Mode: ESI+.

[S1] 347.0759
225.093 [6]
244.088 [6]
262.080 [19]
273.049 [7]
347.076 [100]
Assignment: The ion is C17H15O8+. A better scan would help confirm this.

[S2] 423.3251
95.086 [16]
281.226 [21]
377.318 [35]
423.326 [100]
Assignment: The ion is C29H43O2+. Confidence 0.99.
Peak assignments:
95.086 C7H11+
281.226 C21H29+
423.326 precursor

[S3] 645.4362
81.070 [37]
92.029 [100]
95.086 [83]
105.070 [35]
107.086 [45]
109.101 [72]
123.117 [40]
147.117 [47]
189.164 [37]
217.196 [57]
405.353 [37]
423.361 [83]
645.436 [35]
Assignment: Tentative composition C38H61O8+. Confidence 0.79.
Peak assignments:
81.070 C6H9+
95.086 C7H11+
105.070 C8H9+
107.086 C8H11+
109.101 C8H13+
123.117 C9H15+
147.117 C11H15+
189.164 C14H21+
217.196 C16H25+
423.361 C30H47O+
645.436 precursor

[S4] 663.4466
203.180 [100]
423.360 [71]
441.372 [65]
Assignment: The ion is C38H63O9+. Class: Prenol lipids. Confidence 0.96.
Peak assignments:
203.180 C15H23+
441.372 C30H49O2+

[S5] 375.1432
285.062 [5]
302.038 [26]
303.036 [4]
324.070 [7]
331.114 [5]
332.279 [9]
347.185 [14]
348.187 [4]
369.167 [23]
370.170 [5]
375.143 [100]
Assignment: The ion is C20H23O7+. A better scan would help confirm this.

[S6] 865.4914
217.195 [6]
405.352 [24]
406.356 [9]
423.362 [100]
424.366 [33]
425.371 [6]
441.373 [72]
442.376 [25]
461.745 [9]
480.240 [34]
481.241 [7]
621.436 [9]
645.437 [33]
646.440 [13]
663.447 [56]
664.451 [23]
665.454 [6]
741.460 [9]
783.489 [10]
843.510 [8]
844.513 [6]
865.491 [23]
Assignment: Tentative composition C44H74NaO15+. A better scan would help confirm this. Confidence 0.82.
Peak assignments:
217.195 C16H25+
405.352 C30H45+
423.362 C30H47O+
441.373 C30H49O2+
621.436 C36H61O8+
645.437 C38H61O8+
663.447 C38H63O9+
865.491 precursor

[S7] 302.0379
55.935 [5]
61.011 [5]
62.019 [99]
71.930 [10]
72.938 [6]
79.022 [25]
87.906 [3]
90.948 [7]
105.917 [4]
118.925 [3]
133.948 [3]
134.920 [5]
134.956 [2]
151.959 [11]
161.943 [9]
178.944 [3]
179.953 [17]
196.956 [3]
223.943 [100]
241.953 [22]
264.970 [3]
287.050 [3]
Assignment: Likely inorganic or metal-containing ion. Confidence 0.80.

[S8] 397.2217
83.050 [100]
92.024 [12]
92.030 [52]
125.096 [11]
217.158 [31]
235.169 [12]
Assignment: Tentative composition C21H33O7+. Confidence 0.51.
Peak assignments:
83.050 C5H7O+
125.096 C8H13O+
217.158 C15H21O+
235.169 C15H23O2+

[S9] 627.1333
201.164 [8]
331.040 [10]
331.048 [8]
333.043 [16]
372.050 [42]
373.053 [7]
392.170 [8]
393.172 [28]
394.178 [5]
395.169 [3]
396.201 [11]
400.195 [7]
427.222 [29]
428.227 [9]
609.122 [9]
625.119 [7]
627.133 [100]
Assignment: The ion is C30H27O15+. A better scan would help confirm this.

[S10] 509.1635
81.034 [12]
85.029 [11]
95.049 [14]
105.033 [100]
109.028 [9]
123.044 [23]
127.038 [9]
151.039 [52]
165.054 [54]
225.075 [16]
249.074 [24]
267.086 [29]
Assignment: Small ions: 151.039 C8H7O3+, 127.038 C6H7O3+, 123.044 C7H7O2+, 109.028 C6H5O2+, 95.049 C6H7O+, 85.029 C4H5O2+, 81.034 C5H5O+.

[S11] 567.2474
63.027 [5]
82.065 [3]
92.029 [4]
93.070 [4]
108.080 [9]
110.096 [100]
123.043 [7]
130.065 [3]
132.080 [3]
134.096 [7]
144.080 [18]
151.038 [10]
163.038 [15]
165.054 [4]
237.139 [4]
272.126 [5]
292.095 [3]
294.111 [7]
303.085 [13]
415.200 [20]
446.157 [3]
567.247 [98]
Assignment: Tentative composition C34H35N2O6+. Confidence 0.51.
Peak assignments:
93.070 C7H9+
108.080 C7H10N+
110.096 C7H12N+
123.043 C7H7O2+
134.096 C9H12N+
144.080 C10H10N+
151.038 C8H7O3+
163.038 C9H7O3+
165.054 C9H9O3+
237.139 C16H17N2+
415.200 C23H29NO6+•
567.247 precursor

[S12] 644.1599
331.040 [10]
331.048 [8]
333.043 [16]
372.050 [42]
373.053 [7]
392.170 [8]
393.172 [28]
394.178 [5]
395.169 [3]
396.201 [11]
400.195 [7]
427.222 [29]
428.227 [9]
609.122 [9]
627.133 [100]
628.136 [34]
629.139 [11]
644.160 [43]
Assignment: Tentative composition C30H30NO15+. A better scan would help confirm this. Confidence 0.79.
Peak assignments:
393.172 C27H23NO2+•
609.122 C30H25O14+ (loss of H2O + NH3)
627.133 C30H27O15+ (loss of NH3)
644.160 precursor

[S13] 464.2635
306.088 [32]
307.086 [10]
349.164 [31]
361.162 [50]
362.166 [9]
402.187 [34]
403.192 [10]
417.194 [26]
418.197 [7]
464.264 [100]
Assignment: Tentative composition C25H38NO7+. A better scan would help confirm this.

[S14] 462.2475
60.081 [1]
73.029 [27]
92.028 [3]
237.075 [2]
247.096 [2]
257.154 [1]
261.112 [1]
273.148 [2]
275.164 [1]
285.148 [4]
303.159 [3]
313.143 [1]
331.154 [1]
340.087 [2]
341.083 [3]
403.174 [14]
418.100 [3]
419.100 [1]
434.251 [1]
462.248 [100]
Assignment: Precursor loses C3H9N to 403.174. Small ions: 73.029 C3H5O2+. Candidate ion formulas, none certain: C25H36NO7+ (score 0.33, explains 70%).

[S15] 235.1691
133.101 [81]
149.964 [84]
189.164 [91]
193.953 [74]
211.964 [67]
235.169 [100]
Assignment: The ion is C15H23O2+.
